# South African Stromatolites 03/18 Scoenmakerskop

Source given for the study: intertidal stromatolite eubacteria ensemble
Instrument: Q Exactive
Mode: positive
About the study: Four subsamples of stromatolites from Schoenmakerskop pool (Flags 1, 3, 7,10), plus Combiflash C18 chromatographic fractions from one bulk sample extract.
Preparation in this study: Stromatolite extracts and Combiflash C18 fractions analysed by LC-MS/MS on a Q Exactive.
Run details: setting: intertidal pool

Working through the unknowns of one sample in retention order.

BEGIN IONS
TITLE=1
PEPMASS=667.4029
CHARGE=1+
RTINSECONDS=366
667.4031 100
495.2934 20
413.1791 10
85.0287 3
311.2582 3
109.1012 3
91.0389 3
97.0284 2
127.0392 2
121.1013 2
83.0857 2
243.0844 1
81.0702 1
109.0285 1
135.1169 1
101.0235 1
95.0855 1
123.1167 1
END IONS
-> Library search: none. Tentative formulas, best first: C34H60NaO11+ (score 0.10, explains 100%). Fragments with one fitting formula: 127.0392 C6H7O3+, 121.1013 C9H13+, 109.1012 C8H13+, 109.0285 C6H5O2+, 97.0284 C5H5O2+, 91.0389 C3H7O3+, 85.0287 C4H5O2+, 83.0857 C6H11+, 81.0702 C6H9+.

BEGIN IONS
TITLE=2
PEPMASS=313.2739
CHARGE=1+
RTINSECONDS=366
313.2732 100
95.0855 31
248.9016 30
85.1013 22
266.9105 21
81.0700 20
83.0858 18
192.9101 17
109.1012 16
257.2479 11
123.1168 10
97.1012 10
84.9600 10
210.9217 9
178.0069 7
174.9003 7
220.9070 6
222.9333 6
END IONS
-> Probably MG 16:0, C19H38O4, as [M+H-H2O]+.
Peak formulas, by exact mass: 313.2732 C19H37O3+ precursor; 257.2479 C16H33O2+ (C3H4O lost); 123.1168 C9H15+; 109.1012 C8H13+; 97.1012 C7H13+; 95.0855 C7H11+; 85.1013 C6H13+; 83.0858 C6H11+; 81.0700 C6H9+

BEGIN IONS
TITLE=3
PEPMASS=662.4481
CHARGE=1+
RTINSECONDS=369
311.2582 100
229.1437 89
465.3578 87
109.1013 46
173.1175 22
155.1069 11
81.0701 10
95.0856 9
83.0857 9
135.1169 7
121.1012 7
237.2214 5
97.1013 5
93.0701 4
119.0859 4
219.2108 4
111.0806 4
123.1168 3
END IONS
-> Tentative composition C34H64NO11+.
Peak formulas, by exact mass: 465.3578 C28H49O5+; 311.2582 C19H35O3+; 237.2214 C16H29O+; 229.1437 C12H21O4+; 173.1175 C9H17O3+; 155.1069 C9H15O2+; 135.1169 C10H15+; 121.1012 C9H13+; 109.1013 C8H13+; 97.1013 C7H13+; 95.0856 C7H11+; 93.0701 C7H9+; 83.0857 C6H11+; 81.0701 C6H9+

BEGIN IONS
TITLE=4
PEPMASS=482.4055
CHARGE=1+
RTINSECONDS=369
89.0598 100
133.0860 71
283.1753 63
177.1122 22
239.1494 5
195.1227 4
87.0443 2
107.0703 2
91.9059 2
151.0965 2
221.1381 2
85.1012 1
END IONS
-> Likely formula C25H52O7 ([M+NH4]+, ion C25H56NO7+). Class: Organooxygen compounds.
Possible structures for C25H52O7 [M+NH4]+ (probability): 0.27 CCCCCCCCCCCCCOCCOCCOCCOCCOCCOCCO; 0.08 CCCCCCCCCCCC(C)OCCOCCOCCOCCOCCOCCO (in silico); 0.65 none of these
Peak formulas, by exact mass: 283.1753 C12H27O7+; 239.1494 C10H23O6+

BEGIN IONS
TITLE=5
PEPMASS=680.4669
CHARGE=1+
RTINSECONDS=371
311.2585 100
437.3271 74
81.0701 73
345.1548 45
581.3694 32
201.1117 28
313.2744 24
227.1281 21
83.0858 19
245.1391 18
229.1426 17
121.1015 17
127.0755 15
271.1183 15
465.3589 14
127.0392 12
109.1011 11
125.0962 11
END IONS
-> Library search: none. No formula scored well. Fragments with one fitting formula: 127.0755 C7H11O2+, 127.0392 C6H7O3+, 125.0962 C8H13O+, 121.1015 C9H13+, 109.1011 C8H13+, 83.0858 C6H11+, 81.0701 C6H9+.

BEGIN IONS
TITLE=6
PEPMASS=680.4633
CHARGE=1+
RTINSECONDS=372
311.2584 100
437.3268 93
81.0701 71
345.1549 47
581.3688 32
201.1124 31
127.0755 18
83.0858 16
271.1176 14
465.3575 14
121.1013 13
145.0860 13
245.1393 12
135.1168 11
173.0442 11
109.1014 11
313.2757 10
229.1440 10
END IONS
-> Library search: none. No formula scored well. Fragments with one fitting formula: 145.0860 C7H13O3+, 135.1168 C10H15+, 127.0755 C7H11O2+, 121.1013 C9H13+, 109.1014 C8H13+, 83.0858 C6H11+, 81.0701 C6H9+.

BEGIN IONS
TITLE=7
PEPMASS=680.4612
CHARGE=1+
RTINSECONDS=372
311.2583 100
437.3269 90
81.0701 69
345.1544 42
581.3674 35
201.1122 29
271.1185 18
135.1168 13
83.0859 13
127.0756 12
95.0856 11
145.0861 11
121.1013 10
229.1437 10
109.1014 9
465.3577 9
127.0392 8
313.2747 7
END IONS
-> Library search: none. No formula scored well. Fragments with one fitting formula: 145.0861 C7H13O3+, 135.1168 C10H15+, 127.0756 C7H11O2+, 127.0392 C6H7O3+, 121.1013 C9H13+, 109.1014 C8H13+, 95.0856 C7H11+, 83.0859 C6H11+, 81.0701 C6H9+.

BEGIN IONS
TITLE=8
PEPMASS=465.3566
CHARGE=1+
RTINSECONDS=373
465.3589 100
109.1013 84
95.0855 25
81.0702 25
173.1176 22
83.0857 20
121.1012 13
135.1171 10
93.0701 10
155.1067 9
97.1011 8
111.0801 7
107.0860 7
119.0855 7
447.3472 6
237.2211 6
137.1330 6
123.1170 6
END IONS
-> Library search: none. Tentative formulas, best first: C28H49O5+ (score 0.90, explains 97%). The first would be C28H48O5 as [M+H]+. If C28H49O5+: peaks explained: 447.3472 C28H47O4+, 237.2211 C16H29O+, 173.1176 C9H17O3+, 155.1067 C9H15O2+, 137.1330 C10H17+, 135.1171 C10H15+, 123.1170 C9H15+, 121.1012 C9H13+, 119.0855 C9H11+, 111.0801 C7H11O+, 109.1013 C8H13+, 107.0860 C8H11+, 97.1011 C7H13+, 95.0855 C7H11+, 93.0701 C7H9+, 83.0857 C6H11+, 81.0702 C6H9+.

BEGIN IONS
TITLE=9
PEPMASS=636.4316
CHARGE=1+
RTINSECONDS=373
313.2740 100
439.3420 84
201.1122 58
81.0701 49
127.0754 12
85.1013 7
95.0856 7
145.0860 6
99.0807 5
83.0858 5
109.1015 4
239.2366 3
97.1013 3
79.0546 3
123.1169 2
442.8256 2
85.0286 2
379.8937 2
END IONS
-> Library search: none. Tentative formulas, best first: C32H62NO11+ (score 0.73, explains 92%). The first would be C32H58O11 as [M+NH4]+. If C32H62NO11+: main product ions: 439.3420 C26H47O5+, 313.2740 C19H37O3+, 201.1122 C10H17O4+, 145.0860 C7H13O3+, 127.0754 C7H11O2+, 99.0807 C6H11O+, 95.0856 C7H11+, 85.1013 C6H13+, 83.0858 C6H11+, 81.0701 C6H9+.

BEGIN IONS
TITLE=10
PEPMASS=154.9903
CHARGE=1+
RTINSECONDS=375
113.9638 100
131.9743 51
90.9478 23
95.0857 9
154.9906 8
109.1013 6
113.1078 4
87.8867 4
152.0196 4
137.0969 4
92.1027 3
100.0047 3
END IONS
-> Reads as iron adduct ion (FeC4H7N2O+).

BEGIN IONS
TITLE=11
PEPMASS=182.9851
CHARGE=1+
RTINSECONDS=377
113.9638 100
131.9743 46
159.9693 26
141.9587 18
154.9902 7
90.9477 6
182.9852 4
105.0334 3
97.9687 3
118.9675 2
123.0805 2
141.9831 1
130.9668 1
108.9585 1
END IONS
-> Likely inorganic or metal-containing ion.

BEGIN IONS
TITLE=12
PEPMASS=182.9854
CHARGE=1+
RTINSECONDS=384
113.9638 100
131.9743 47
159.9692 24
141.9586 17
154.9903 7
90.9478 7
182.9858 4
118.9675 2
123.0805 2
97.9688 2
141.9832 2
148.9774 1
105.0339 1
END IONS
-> Likely inorganic or metal-containing ion.

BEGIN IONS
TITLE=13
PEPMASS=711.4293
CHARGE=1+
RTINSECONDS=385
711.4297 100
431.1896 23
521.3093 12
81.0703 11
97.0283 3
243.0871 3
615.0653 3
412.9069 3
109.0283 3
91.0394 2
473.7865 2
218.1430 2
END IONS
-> Tentative composition C36H64NaO12+.
Peak formulas, by exact mass: 711.4297 C36H64NaO12+ precursor; 521.3093 C27H46NaO8+; 431.1896 C18H32NaO10+; 243.0871 C11H15O6+; 109.0283 C6H5O2+; 97.0283 C5H5O2+; 91.0394 C3H7O3+; 81.0703 C6H9+

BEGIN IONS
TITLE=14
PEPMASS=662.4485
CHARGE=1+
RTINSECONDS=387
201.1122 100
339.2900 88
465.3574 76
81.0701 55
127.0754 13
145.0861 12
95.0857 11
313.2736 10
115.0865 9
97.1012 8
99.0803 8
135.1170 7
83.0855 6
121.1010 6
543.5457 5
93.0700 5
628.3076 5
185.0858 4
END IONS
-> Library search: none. Tentative formulas, best first: C34H64NO11+ (score 0.62, explains 85%). The first would be C34H60O11 as [M+NH4]+. If C34H64NO11+: fragments: 465.3574 C28H49O5+, 339.2900 C21H39O3+, 313.2736 C19H37O3+, 201.1122 C10H17O4+, 145.0861 C7H13O3+, 135.1170 C10H15+, 127.0754 C7H11O2+, 121.1010 C9H13+, 99.0803 C6H11O+, 97.1012 C7H13+, 95.0857 C7H11+, 93.0700 C7H9+, 83.0855 C6H11+, 81.0701 C6H9+.

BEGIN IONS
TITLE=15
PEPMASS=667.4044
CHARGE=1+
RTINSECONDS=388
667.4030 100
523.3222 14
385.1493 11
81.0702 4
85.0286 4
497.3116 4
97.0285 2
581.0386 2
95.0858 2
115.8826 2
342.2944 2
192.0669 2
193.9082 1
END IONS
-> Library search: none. No formula scored well. Fragments with one fitting formula: 97.0285 C5H5O2+, 95.0858 C7H11+, 85.0286 C4H5O2+, 81.0702 C6H9+.

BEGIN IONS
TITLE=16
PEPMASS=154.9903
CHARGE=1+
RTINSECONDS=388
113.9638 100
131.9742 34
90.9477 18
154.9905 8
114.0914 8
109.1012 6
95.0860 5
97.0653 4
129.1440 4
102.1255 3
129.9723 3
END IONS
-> Reads as iron adduct ion (FeC4H7N2O+).

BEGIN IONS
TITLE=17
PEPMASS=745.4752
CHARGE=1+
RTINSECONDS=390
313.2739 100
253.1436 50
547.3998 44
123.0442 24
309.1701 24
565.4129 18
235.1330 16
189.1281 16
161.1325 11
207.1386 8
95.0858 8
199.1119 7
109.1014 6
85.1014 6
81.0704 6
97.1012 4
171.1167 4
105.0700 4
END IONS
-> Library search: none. Tentative formulas, best first: C39H69O13+ (score 0.59, explains 94%). The first would be C39H68O13 as [M+H]+. If C39H69O13+: main product ions: 547.3998 C33H55O6+, 313.2739 C19H37O3+, 309.1701 C17H25O5+, 253.1436 C14H21O4+, 235.1330 C14H19O3+, 207.1386 C13H19O2+, 199.1119 C14H15O+, 189.1281 C13H17O+, 171.1167 C13H15+, 161.1325 C12H17+, 123.0442 C7H7O2+, 109.1014 C8H13+, 105.0700 C8H9+, 97.1012 C7H13+, 95.0858 C7H11+, 85.1014 C6H13+, 81.0704 C6H9+. Mass differences fit C6H12O6 to 565.4129.

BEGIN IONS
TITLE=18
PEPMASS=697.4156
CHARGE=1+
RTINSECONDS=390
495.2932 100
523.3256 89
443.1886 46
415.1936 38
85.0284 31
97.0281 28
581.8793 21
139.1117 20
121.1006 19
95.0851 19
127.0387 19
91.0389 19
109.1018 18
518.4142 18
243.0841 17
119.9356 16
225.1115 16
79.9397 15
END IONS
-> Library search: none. No formula scored well. Fragments with one fitting formula: 139.1117 C9H15O+, 109.1018 C8H13+, 95.0851 C7H11+, 91.0389 C3H7O3+, 85.0284 C4H5O2+.

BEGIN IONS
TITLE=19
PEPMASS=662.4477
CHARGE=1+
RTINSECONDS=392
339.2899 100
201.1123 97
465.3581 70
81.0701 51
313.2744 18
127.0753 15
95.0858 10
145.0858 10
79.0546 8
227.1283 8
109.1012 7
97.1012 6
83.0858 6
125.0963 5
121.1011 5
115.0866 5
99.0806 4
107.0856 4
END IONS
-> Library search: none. Tentative formulas, best first: C34H64NO11+ (score 0.79, explains 97%). The first would be C34H60O11 as [M+NH4]+. If C34H64NO11+: main product ions: 465.3581 C28H49O5+, 339.2899 C21H39O3+, 313.2744 C19H37O3+, 227.1283 C12H19O4+, 201.1123 C10H17O4+, 145.0858 C7H13O3+, 127.0753 C7H11O2+, 125.0963 C8H13O+, 121.1011 C9H13+, 109.1012 C8H13+, 99.0806 C6H11O+, 97.1012 C7H13+, 95.0858 C7H11+, 83.0858 C6H11+, 81.0701 C6H9+, 79.0546 C6H7+.

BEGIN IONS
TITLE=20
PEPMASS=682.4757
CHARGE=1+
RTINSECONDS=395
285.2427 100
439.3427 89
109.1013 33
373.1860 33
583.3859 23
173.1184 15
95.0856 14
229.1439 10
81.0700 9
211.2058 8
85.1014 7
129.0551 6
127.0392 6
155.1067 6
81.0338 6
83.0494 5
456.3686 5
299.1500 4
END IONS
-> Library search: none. No formula scored well. Fragments with one fitting formula: 155.1067 C9H15O2+, 129.0551 C6H9O3+, 127.0392 C6H7O3+, 109.1013 C8H13+, 95.0856 C7H11+, 85.1014 C6H13+, 83.0494 C5H7O+, 81.0700 C6H9+, 81.0338 C5H5O+.

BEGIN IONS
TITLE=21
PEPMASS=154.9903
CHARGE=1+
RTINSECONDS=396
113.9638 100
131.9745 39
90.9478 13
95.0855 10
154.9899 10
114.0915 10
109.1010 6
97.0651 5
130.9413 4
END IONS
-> Reads as iron adduct ion (FeC4H7N2O+).

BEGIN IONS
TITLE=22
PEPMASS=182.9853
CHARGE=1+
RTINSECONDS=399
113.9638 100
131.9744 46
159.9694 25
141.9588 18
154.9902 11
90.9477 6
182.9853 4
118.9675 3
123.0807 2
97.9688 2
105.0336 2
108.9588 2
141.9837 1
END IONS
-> Likely inorganic or metal-containing ion.

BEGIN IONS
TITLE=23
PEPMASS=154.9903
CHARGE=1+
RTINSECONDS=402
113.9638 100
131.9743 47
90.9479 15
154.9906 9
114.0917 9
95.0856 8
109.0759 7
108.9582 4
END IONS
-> Reads as iron adduct ion (FeC4H7N2O+).

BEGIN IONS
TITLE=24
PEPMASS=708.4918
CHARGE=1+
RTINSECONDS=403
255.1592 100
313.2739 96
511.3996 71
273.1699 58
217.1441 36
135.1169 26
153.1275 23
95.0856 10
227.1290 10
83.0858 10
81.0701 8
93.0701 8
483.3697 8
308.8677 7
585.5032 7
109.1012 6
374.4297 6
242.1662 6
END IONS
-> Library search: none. Tentative formulas, best first: C36H70NO12+ (score 0.15, explains 85%). Fragments with one fitting formula: 153.1275 C10H17O+, 135.1169 C10H15+, 109.1012 C8H13+, 95.0856 C7H11+, 93.0701 C7H9+, 83.0858 C6H11+, 81.0701 C6H9+.

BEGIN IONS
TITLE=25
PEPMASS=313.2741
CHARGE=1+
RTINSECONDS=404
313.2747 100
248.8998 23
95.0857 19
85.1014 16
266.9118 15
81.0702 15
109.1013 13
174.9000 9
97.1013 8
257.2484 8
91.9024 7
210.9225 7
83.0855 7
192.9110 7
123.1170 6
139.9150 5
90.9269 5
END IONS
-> Composition C19H37O3+; not identified further.
Peak formulas, by exact mass: 313.2747 C19H37O3+ precursor; 257.2484 C16H33O2+ (C3H4O lost); 123.1170 C9H15+; 109.1013 C8H13+; 97.1013 C7H13+; 95.0857 C7H11+; 85.1014 C6H13+; 83.0855 C6H11+; 81.0702 C6H9+
